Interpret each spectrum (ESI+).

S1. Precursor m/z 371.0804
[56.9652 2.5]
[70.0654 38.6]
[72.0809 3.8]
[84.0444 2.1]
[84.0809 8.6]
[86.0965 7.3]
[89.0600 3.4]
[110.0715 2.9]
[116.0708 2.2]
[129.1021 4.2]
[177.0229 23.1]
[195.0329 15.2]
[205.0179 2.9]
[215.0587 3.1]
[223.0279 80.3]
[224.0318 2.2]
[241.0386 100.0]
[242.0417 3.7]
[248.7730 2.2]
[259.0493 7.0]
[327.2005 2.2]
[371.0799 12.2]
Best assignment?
Reads as metal adduct ion. Estimated probability 0.79. Eluted at 139 s.

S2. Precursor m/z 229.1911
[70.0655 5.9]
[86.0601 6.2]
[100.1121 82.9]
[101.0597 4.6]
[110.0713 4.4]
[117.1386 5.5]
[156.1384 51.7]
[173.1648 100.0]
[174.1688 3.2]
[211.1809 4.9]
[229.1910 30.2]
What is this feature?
[M+H]+ of C12H24N2O2, probably N-[6-(propanoylamino)hexyl]propanamide, CCC(=O)NCCCCCCNC(=O)CC. Class: Carboxylic acids and derivatives. Estimated probability 0.74. Eluted at 160 s.
Candidates for C12H24N2O2 [M+H]+, with the chance of each: 0.74 N-[6-(propanoylamino)hexyl]propanamide, CCC(=O)NCCCCCCNC(=O)CC | 0.26 something else
Peaks: 229.1910 precursor | 211.1809 C12H23N2O+ (loss of H2O) | 173.1648 C9H21N2O+ from *NCCCCCCNC(=O)CC | 156.1384 C9H18NO+ from *CCCCCCNC(=O)CC | 117.1386 C6H17N2+ (loss of C6H8O2) | 101.0597 C5H9O2+ (loss of C7H16N2) | 100.1121 C6H14N+ (loss of C6H11NO2) | 86.0601 C4H8NO+ from *CNC(=O)CC | 70.0655 C4H8N+ (loss of C8H17NO2)

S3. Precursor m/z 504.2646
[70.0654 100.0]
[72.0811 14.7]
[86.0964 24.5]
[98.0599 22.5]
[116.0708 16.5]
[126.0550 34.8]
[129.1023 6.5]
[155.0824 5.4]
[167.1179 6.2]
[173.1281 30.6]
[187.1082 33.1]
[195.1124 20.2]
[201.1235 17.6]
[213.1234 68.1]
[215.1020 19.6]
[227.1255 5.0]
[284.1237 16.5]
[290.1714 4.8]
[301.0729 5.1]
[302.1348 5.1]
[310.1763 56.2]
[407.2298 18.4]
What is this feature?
C21H38N5O9+; most likely C21H37N5O9 as [M+H]+. No structure assigned. A better scan would help confirm this. Estimated probability 0.81. Eluted at 137 s.
Peaks: 407.2298 C20H31N4O5+ (loss of CH7NO4) | 310.1763 C15H24N3O4+ (loss of C6H14N2O5) | 302.1348 C12H20N3O6+ | 290.1714 C12H24N3O5+ | 284.1237 C12H18N3O5+ | 215.1020 C9H15N2O4+ | 213.1234 C10H17N2O3+ | 201.1235 C9H17N2O3+ | 195.1124 C10H15N2O2+ | 187.1082 C8H15N2O3+ | 173.1281 C8H17N2O2+ | 167.1179 C9H15N2O+ | 155.0824 C7H11N2O2+ | 129.1023 C6H13N2O+ | 126.0550 C6H8NO2+ | 116.0708 C5H10NO2+ | 98.0599 C5H8NO+ | 86.0964 C5H12N+ | 72.0811 C4H10N+ | 70.0654 C4H8N+

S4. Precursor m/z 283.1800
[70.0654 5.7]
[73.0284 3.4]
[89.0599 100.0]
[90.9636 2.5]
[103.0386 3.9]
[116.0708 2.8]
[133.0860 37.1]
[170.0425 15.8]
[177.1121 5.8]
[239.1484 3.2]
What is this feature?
Fragments with one fitting formula: 133.0860 C6H13O3+, 89.0599 C4H9O2+, 70.0654 C4H8N+. Ranked ion formulas (unconfirmed): C10H27N4O3S+ (score 0.34, explains 71%). Eluted at 112 s.

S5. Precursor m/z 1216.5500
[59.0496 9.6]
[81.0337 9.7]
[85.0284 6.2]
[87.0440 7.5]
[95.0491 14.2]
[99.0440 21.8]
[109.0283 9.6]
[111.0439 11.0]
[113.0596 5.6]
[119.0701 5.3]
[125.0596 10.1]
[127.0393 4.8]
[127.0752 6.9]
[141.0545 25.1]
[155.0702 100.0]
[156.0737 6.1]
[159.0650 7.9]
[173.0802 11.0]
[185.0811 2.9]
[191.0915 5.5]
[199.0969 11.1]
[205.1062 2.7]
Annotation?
Fragments with one fitting formula: 155.0702 C8H11O3+, 141.0545 C7H9O3+, 127.0752 C7H11O2+, 125.0596 C7H9O2+, 119.0701 C5H11O3+, 113.0596 C6H9O2+, 111.0439 C6H7O2+, 109.0283 C6H5O2+, 99.0440 C5H7O2+, 95.0491 C6H7O+, 87.0440 C4H7O2+, 85.0284 C4H5O2+, 81.0337 C5H5O+, 59.0496 C3H7O+. Eluted at 308 s.

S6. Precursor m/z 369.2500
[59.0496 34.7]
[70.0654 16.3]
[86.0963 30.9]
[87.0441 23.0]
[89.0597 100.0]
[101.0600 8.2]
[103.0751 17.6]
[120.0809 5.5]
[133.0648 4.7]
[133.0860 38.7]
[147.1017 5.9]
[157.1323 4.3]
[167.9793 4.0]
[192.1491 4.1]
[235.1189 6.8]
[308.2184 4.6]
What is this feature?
Fragments with one fitting formula: 147.1017 C7H15O3+, 133.0860 C6H13O3+, 120.0809 C8H10N+, 103.0751 C5H11O2+, 101.0600 C5H9O2+, 89.0597 C4H9O2+, 87.0441 C4H7O2+, 86.0963 C5H12N+, 70.0654 C4H8N+, 59.0496 C3H7O+. Ranked ion formulas (unconfirmed): C18H33N4O4+ (score 0.17, explains 86%). Eluted at 185 s.

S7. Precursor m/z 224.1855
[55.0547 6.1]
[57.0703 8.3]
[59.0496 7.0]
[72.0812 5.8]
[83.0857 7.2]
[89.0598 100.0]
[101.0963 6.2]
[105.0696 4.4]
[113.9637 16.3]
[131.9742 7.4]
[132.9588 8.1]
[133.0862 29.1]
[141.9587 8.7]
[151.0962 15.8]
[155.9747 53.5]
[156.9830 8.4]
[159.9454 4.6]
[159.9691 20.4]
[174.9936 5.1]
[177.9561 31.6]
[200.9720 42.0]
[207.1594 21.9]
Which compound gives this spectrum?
C10H22O4, seen as [M+NH4]+; assigned to Triethylene glycol monobutyl ether, CCCCOCCOCCOCCO. Some main peaks are unassigned, so the spectrum may be mixed. Eluted at 191 s.

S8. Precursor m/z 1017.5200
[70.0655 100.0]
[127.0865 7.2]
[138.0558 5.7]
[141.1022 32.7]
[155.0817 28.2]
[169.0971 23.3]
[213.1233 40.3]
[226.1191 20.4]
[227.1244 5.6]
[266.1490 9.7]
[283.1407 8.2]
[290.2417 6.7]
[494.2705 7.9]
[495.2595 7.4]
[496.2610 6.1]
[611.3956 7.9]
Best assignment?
Fragments with one fitting formula: 169.0971 C8H13N2O2+, 155.0817 C7H11N2O2+, 141.1022 C7H13N2O+, 127.0865 C6H11N2O+, 70.0655 C4H8N+. Eluted at 131 s.

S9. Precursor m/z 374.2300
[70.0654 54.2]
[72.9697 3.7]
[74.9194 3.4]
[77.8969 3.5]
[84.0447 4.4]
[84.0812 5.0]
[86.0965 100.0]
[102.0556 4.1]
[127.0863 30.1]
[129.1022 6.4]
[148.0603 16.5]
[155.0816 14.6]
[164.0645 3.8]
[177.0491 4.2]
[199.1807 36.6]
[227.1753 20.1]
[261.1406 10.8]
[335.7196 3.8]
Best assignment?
Tentatively Ile-Ile-Glu, CCC(C)C(N)C(=O)NC(C(=O)NC(CCC(=O)O)C(=O)O)C(C)CC or a related isomer (C17H31N3O6, [M+H]+). Estimated probability 0.51. Eluted at 98 s.
Candidates for C17H31N3O6 [M+H]+, with the chance of each: 0.12 Ile-Ile-Glu, CCC(C)C(N)C(=O)NC(C(=O)NC(CCC(=O)O)C(=O)O)C(C)CC | 0.10 Leu-Leu-Glu, CC(C)CC(N)C(=O)NC(CC(C)C)C(=O)NC(CCC(=O)O)C(=O)O | 0.07 Ile-Leu-Glu, CCC(C)C(N)C(=O)NC(CC(C)C)C(=O)NC(CCC(=O)O)C(=O)O | 0.05 Leu-Ile-Glu, CCC(C)C(NC(=O)C(N)CC(C)C)C(=O)NC(CCC(=O)O)C(=O)O | 0.66 something else
Peaks: 227.1753 C12H23N2O2+ (loss of C5H9NO4) | 199.1807 C11H23N2O+ (loss of C6H9NO5) | 155.0816 C7H11N2O2+ | 148.0603 C5H10NO4+ | 129.1022 C6H13N2O+ | 127.0863 C6H11N2O+ | 102.0556 C4H8NO2+ | 86.0965 C5H12N+ | 84.0812 C5H10N+ | 84.0447 C4H6NO+ | 70.0654 C4H8N+

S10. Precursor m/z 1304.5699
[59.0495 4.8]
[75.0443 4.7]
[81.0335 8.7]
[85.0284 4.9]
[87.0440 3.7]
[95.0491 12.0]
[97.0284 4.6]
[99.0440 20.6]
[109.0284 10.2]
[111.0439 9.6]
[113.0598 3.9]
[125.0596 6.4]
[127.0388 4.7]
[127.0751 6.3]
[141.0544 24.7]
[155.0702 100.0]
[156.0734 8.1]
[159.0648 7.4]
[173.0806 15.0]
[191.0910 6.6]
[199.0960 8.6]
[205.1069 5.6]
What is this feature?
Fragments with one fitting formula: 155.0702 C8H11O3+, 141.0544 C7H9O3+, 127.0751 C7H11O2+, 125.0596 C7H9O2+, 111.0439 C6H7O2+, 109.0284 C6H5O2+, 99.0440 C5H7O2+, 95.0491 C6H7O+, 81.0335 C5H5O+. Eluted at 298 s.

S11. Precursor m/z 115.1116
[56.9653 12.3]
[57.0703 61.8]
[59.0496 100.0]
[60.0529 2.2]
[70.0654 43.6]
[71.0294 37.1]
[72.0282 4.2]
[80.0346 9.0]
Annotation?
Precursor loses C4H8 to 59.0496. Fragments with one fitting formula: 70.0654 C4H8N+, 59.0496 C3H7O+, 57.0703 C4H9+. Eluted at 237 s.

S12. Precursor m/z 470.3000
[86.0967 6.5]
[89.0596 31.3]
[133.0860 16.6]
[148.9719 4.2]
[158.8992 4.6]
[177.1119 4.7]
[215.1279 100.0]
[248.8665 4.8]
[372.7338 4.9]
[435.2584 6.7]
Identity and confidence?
Fragments with one fitting formula: 133.0860 C6H13O3+, 89.0596 C4H9O2+, 86.0967 C5H12N+. Ranked ion formulas (unconfirmed): C23H46NNaO5P+ (score 0.20, explains 74%). Eluted at 236 s.

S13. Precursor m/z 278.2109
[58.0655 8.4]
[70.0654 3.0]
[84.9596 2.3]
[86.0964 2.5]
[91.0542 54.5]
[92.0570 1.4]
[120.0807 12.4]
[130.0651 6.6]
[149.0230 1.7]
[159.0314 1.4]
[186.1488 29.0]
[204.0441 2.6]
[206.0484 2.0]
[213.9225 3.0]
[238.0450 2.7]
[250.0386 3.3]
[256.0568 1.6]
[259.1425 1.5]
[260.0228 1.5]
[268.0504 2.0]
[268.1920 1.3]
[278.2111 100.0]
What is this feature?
C17H28NO2+; most likely C17H28NO2 as [M]+. No structure assigned. Class: Benzene and substituted derivatives. Estimated probability 0.87. Eluted at 186 s.
Candidates for C17H28NO2 [M]+, with the chance of each: 0.24 C[N+](C)(CCCCCCCC(=O)O)Cc1ccccc1 (in silico) | 0.76 something else
Peaks: 278.2111 precursor | 186.1488 C10H20NO2+ (loss of C7H8) | 130.0651 C9H8N+ (loss of C8H20O2) | 120.0807 C8H10N+ (loss of C9H18O2) | 91.0542 C7H7+ (loss of C10H21NO2) | 86.0964 C5H12N+ (loss of C12H16O2) | 70.0654 C4H8N+ | 58.0655 C3H8N+

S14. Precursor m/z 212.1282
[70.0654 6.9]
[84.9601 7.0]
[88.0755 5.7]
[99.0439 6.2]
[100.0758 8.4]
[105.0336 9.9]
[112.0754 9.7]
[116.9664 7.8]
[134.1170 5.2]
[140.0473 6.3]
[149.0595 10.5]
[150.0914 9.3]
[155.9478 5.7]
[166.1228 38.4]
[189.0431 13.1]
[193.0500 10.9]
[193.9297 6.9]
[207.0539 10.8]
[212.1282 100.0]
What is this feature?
Ion formula probably C11H18NO3+. Estimated probability 0.84. Eluted at 107 s.
Peaks: 212.1282 precursor | 166.1228 C10H16NO+ (loss of CH2O2) | 150.0914 C9H12NO+ (loss of C2H6O2) | 149.0595 C9H9O2+ (loss of C2H9NO) | 140.0473 C7H8O3+• | 112.0754 C6H10NO+ (loss of C5H8O2) | 105.0336 C7H5O+ (loss of C4H13NO2) | 100.0758 C5H10NO+ (loss of C6H8O2) | 99.0439 C5H7O2+ (loss of C6H11NO) | 88.0755 C4H10NO+ (loss of C7H8O2) | 70.0654 C4H8N+ (loss of C7H10O3)

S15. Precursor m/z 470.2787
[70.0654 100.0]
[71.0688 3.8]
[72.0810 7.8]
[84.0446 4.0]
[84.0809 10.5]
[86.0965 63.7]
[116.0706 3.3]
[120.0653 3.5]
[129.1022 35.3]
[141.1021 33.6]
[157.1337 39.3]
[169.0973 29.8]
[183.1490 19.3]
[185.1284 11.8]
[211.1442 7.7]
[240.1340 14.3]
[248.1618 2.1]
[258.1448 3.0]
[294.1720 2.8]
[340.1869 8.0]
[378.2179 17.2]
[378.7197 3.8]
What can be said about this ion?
Fragments with one fitting formula: 169.0973 C8H13N2O2+, 157.1337 C8H17N2O+, 141.1021 C7H13N2O+, 129.1022 C6H13N2O+, 86.0965 C5H12N+, 84.0809 C5H10N+, 72.0810 C4H10N+, 70.0654 C4H8N+. Eluted at 157 s.

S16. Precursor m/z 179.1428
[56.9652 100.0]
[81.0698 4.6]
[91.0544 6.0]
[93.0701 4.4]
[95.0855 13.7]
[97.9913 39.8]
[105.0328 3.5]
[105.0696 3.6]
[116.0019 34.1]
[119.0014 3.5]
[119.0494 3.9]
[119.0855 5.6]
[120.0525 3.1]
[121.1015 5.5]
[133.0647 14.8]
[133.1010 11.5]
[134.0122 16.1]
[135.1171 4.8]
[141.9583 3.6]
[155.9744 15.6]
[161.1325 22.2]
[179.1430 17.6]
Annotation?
Composition C12H19O+; not identified further. May be an in-source fragment. Some main peaks are unassigned, so the spectrum may be mixed. Eluted at 247 s.

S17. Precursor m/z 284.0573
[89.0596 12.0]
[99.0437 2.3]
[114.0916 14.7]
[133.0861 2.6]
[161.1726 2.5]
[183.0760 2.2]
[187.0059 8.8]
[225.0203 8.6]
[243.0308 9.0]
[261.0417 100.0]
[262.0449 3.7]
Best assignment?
Fragments with one fitting formula: 114.0916 C6H12NO+, 89.0596 C4H9O2+. Eluted at 194 s.

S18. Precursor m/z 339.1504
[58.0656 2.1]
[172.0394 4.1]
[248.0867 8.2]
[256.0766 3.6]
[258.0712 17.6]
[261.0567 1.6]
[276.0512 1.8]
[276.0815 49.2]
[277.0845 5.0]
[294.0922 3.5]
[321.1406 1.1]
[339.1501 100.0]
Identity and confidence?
Tentatively CN(C)CCCC1(c2ccc(F)cc2)OC(=O)c2cc(C#N)ccc21 (C20H19FN2O2, [M+H]+). Estimated probability 0.53. Eluted at 224 s.
Candidates for C20H19FN2O2 [M+H]+, with the chance of each: 0.53 CN(C)CCCC1(c2ccc(F)cc2)OC(=O)c2cc(C#N)ccc21 | 0.47 something else
Peaks: 339.1501 precursor | 294.0922 C18H13FNO2+ (loss of C2H7N) | 276.0815 C18H11FNO+ (loss of C2H9NO) | 258.0712 C18H9FN+ (loss of C2H11NO2) | 256.0766 C15H11FNO2+ (loss of C5H9N) | 248.0867 C17H11FN+ (loss of C3H9NO2) | 172.0394 C10H6NO2+ (loss of C10H14FN) | 58.0656 C3H8N+

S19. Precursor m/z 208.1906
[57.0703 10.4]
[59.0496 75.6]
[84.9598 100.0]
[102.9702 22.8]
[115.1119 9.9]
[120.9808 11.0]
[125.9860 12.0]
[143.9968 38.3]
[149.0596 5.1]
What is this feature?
C10H26NO3+; most likely C10H22O3 as [M+NH4]+. No structure assigned. Some main peaks are unassigned, so the spectrum may be mixed. Eluted at 238 s.

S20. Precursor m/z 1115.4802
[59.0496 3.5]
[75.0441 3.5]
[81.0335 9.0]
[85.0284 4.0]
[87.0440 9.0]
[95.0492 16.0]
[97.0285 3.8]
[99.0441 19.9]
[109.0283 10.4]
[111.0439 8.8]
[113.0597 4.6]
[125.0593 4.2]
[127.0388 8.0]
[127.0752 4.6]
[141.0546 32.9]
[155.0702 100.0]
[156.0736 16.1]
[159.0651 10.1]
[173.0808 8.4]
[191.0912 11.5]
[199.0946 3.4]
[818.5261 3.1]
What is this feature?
Fragments with one fitting formula: 159.0651 C7H11O4+, 155.0702 C8H11O3+, 141.0546 C7H9O3+, 127.0388 C6H7O3+, 111.0439 C6H7O2+, 109.0283 C6H5O2+, 99.0441 C5H7O2+, 95.0492 C6H7O+, 87.0440 C4H7O2+, 81.0335 C5H5O+. Eluted at 300 s.

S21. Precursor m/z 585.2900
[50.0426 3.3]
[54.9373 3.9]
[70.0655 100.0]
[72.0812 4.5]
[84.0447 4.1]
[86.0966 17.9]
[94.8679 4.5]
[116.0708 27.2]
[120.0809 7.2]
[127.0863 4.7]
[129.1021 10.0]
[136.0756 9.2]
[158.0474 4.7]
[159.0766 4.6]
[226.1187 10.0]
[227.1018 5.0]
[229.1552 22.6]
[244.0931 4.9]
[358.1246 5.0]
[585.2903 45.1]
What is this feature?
Fragments with one fitting formula: 136.0756 C8H10NO+, 129.1021 C6H13N2O+, 120.0809 C8H10N+, 116.0708 C5H10NO2+, 86.0966 C5H12N+, 70.0655 C4H8N+. Eluted at 179 s.

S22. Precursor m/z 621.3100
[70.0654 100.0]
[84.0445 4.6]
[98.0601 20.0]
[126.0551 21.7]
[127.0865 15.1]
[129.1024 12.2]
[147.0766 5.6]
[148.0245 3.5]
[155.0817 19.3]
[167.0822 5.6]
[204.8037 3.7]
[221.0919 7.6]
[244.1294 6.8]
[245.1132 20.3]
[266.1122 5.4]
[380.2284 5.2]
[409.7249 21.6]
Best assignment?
Fragments with one fitting formula: 155.0817 C7H11N2O2+, 147.0766 C5H11N2O3+, 129.1024 C6H13N2O+, 127.0865 C6H11N2O+, 126.0551 C6H8NO2+, 98.0601 C5H8NO+, 70.0654 C4H8N+. Eluted at 132 s.

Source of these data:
Organism or sample type: Homo sapiens
Acquired on: Q Exactive
Preparation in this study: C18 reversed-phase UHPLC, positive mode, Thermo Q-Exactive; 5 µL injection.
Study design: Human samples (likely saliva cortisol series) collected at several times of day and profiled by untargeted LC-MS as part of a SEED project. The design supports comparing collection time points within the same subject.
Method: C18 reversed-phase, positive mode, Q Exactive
Time: 16:00
Project: SEED - - part 1 Jan 2018
Keywords: SEED, Human
